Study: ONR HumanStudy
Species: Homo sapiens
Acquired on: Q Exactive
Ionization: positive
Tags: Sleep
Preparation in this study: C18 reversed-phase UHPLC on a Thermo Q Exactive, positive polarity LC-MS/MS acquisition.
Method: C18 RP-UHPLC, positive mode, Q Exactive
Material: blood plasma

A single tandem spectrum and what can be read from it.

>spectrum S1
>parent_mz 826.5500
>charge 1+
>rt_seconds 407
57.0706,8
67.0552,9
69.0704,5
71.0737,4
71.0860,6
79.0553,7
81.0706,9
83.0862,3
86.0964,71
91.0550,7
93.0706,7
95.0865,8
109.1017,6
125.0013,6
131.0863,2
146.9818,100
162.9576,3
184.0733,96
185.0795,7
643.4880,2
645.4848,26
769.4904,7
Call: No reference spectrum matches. No confident formula. Small ions: 109.1017 C8H13+, 95.0865 C7H11+, 93.0706 C7H9+, 91.0550 C7H7+, 86.0964 C5H12N+, 81.0706 C6H9+, 71.0860 C5H11+, 67.0552 C5H7+, 57.0706 C4H9+.
